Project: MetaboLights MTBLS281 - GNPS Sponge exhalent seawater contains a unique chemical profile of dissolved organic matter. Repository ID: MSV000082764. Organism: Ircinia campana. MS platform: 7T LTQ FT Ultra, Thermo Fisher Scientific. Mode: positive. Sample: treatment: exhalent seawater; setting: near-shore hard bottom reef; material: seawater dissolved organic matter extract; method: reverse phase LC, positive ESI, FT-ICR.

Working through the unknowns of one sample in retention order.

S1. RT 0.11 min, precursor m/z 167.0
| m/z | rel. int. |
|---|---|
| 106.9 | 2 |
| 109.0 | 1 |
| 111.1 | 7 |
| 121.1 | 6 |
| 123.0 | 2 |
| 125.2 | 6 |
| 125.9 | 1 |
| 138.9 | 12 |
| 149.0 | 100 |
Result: Likely inorganic or metal-containing ion. Confidence 0.65.

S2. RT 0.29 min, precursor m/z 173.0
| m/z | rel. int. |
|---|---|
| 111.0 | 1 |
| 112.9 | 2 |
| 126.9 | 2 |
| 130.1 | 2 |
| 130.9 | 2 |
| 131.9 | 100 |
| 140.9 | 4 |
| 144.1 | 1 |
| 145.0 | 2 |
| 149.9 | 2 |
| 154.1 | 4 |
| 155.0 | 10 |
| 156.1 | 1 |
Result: Likely inorganic or metal-containing ion. Confidence 0.65.

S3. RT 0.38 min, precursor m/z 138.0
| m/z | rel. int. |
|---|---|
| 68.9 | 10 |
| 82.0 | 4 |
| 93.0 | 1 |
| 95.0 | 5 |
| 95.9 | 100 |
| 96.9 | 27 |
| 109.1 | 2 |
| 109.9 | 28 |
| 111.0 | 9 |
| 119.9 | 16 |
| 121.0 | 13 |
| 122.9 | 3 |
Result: Likely inorganic or metal-containing ion. Confidence 0.65.

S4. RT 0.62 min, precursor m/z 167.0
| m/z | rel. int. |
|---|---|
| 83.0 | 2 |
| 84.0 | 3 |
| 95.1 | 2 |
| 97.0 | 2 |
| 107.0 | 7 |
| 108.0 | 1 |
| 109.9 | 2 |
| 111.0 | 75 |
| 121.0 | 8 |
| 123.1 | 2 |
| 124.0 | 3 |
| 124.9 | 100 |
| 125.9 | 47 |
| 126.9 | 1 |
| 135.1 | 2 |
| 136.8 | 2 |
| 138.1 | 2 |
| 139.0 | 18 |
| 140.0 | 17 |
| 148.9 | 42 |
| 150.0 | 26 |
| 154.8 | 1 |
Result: Likely inorganic or metal-containing ion. Confidence 0.65.

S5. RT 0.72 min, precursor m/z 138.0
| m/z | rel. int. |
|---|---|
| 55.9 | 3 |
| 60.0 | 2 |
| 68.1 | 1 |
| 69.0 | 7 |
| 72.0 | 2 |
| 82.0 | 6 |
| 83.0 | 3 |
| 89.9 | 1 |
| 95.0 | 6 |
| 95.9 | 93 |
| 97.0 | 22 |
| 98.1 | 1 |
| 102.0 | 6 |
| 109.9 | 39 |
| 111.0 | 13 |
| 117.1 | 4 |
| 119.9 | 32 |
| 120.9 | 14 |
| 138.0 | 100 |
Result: Likely inorganic or metal-containing ion. Confidence 0.65.

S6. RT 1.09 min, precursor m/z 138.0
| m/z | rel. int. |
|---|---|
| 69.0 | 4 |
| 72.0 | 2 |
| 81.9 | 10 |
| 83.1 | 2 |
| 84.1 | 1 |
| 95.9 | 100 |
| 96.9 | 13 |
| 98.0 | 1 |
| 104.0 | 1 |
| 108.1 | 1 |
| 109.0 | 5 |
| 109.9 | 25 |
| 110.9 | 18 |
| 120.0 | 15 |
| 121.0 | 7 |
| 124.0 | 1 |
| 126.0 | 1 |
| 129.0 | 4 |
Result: Likely inorganic or metal-containing ion. Confidence 0.65.

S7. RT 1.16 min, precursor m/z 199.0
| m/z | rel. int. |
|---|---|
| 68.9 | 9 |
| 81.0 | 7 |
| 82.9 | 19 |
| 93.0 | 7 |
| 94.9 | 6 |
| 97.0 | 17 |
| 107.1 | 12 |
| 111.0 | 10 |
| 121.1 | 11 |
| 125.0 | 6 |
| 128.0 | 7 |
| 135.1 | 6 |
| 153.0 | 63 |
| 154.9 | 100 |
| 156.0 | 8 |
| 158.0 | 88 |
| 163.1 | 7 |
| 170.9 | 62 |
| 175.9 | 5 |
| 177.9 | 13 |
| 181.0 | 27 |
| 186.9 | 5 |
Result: Likely inorganic or metal-containing ion. Confidence 0.65.

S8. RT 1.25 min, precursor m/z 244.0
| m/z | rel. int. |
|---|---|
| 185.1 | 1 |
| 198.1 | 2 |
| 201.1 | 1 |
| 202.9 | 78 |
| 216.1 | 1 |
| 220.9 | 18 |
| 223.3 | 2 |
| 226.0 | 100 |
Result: Likely inorganic or metal-containing ion. Confidence 0.65.

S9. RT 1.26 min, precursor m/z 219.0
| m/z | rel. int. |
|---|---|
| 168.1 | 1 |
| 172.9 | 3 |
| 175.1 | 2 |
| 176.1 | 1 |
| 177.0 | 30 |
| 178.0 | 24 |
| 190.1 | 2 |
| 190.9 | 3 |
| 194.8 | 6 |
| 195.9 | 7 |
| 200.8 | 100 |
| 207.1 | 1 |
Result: Likely inorganic or metal-containing ion. Confidence 0.65.

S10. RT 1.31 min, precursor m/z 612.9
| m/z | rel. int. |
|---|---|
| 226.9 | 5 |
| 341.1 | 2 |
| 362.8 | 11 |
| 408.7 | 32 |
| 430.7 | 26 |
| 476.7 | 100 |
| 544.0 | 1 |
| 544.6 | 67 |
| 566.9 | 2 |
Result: Likely inorganic or metal-containing ion. Confidence 0.65.

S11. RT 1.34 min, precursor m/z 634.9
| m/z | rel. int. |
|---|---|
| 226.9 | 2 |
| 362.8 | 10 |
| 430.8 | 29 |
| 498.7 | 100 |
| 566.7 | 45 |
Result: Likely inorganic or metal-containing ion. Confidence 0.65.

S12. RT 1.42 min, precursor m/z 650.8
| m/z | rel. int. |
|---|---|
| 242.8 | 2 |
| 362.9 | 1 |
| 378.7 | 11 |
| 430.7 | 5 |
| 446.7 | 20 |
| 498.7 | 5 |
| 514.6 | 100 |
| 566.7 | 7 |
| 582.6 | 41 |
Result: Likely inorganic or metal-containing ion. Confidence 0.65.

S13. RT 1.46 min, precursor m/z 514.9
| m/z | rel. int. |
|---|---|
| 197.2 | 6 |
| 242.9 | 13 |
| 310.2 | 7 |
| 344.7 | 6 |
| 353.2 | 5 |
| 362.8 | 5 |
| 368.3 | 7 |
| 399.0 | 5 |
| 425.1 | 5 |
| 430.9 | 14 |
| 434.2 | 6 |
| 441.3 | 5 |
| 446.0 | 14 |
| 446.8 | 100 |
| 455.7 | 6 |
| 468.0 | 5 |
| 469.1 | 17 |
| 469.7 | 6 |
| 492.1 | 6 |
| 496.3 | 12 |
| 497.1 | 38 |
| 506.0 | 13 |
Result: Likely inorganic or metal-containing ion. A better scan would help confirm this. Confidence 0.78.

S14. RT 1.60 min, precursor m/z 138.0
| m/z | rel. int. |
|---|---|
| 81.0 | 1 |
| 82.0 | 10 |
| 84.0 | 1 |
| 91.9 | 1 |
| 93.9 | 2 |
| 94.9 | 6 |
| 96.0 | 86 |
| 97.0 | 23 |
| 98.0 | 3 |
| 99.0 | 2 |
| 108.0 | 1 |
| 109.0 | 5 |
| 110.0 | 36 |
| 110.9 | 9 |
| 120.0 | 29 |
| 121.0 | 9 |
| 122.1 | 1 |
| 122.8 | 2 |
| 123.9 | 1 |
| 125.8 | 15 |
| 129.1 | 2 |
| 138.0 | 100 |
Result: Likely inorganic or metal-containing ion. Confidence 0.65.

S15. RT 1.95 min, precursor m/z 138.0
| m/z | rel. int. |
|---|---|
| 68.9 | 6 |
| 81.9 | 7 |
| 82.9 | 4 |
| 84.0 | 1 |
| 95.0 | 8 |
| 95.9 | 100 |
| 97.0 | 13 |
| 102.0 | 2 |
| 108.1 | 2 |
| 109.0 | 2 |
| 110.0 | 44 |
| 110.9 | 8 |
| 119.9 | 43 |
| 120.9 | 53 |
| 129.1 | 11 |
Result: Likely inorganic or metal-containing ion. Confidence 0.65.

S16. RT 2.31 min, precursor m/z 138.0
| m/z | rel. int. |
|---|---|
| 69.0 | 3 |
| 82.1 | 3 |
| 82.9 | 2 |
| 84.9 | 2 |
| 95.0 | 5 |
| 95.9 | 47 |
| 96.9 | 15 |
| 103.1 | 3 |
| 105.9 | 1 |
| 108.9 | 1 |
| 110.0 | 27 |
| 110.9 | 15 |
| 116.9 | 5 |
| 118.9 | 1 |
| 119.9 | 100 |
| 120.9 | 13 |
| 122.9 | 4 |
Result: Likely inorganic or metal-containing ion. Confidence 0.65.

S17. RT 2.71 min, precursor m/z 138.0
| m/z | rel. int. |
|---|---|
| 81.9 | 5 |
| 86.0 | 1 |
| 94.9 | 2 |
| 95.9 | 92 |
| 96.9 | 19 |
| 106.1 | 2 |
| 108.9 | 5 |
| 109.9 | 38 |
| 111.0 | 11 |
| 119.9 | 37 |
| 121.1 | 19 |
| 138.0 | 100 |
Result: Likely inorganic or metal-containing ion. Confidence 0.65.

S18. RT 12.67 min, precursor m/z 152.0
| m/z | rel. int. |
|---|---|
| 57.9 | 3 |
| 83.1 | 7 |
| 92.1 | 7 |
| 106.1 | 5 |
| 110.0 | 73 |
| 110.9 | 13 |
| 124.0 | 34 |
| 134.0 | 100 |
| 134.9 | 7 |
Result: Likely inorganic or metal-containing ion. Confidence 0.65.

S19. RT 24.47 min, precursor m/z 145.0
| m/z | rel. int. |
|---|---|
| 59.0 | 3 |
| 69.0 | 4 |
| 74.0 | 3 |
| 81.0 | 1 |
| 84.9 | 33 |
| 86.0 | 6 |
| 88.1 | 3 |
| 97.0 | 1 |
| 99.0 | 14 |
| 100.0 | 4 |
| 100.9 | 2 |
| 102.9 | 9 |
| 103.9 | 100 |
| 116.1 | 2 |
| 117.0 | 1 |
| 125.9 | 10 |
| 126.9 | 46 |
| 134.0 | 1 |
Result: Likely inorganic or metal-containing ion. Confidence 0.65.

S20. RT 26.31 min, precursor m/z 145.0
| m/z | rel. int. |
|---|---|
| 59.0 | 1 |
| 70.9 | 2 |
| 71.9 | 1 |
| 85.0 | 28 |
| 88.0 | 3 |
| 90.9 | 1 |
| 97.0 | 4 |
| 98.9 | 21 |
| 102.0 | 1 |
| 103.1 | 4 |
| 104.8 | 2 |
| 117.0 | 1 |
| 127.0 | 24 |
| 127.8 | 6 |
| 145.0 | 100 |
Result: Likely inorganic or metal-containing ion. Confidence 0.65.

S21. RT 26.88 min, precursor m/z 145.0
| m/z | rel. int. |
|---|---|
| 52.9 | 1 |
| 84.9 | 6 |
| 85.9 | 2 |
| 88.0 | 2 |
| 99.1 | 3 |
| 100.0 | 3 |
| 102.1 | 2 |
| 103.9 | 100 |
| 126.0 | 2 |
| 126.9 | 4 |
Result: Likely inorganic or metal-containing ion. Confidence 0.65.
